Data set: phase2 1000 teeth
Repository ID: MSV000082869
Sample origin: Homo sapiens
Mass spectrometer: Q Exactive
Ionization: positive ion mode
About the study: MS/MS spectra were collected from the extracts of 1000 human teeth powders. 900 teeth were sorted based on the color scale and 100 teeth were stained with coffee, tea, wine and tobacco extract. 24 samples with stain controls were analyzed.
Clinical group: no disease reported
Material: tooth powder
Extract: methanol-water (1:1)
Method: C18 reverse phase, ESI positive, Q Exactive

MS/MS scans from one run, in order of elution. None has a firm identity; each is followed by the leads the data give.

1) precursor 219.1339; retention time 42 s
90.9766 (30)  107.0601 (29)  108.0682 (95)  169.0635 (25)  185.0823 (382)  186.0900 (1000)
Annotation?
Ion formula C9H19N2O4+; adduct and structure open. This scan alone may not settle the call.

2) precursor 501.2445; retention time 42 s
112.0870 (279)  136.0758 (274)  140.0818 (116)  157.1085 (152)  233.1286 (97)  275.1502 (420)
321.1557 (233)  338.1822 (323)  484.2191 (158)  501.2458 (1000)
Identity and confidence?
Likely Arg-Tyr-Tyr, NC(N)=NCCCC(N)C(=O)NC(Cc1ccc(O)cc1)C(=O)NC(Cc1ccc(O)cc1)C(=O)O or a close isomer (C24H32N6O6, [M+H]+). Class: Polypeptides.
Fragment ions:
- m/z 112.0870 C5H10N3+
- m/z 136.0758 C8H10NO+
- m/z 140.0818 C6H10N3O+
- m/z 157.1085 C6H13N4O+
- m/z 233.1286 C13H17N2O2+
- m/z 321.1557 C15H21N4O4+
- m/z 338.1822 C15H24N5O4+
- m/z 484.2191 C24H30N5O6+ (loss of NH3)
- m/z 501.2458 C24H33N6O6+ (precursor)
Candidates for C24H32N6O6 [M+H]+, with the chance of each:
- Arg-Tyr-Tyr, NC(N)=NCCCC(N)C(=O)NC(Cc1ccc(O)cc1)C(=O)NC(Cc1ccc(O)cc1)C(=O)O (73%)
- Tyr-Arg-Tyr, NC(N)=NCCCC(NC(=O)C(N)Cc1ccc(O)cc1)C(=O)NC(Cc1ccc(O)cc1)C(=O)O (5%)
- other (22%)

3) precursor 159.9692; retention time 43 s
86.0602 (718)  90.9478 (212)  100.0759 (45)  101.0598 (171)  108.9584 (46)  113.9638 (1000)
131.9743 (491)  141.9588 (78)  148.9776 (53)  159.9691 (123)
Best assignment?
Likely inorganic or metal-containing ion.

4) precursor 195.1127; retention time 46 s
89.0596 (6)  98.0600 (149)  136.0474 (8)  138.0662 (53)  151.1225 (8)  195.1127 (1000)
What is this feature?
Ion formula probably C10H15N2O2+.
Fragment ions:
- m/z 98.0600 C5H8NO+ (loss of C5H7NO)
- m/z 151.1225 C9H15N2+ (loss of CO2)
- m/z 195.1127 C10H15N2O2+ (precursor)

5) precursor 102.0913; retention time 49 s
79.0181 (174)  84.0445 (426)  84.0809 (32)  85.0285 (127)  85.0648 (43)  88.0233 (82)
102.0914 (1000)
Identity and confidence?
Ion formula C5H12NO+; adduct and structure open.

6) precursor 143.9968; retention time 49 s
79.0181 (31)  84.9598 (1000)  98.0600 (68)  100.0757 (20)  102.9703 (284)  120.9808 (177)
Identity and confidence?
Probably not a sample metabolite as such: calcium adduct ion, CaC3H6NO3+.

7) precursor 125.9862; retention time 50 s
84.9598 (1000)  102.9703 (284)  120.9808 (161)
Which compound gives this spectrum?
Probably not a sample metabolite as such: calcium adduct ion, CaC3H4NO2+.

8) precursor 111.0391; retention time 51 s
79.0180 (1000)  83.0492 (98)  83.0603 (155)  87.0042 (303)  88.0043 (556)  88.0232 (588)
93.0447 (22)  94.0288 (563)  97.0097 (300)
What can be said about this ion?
No annotation.
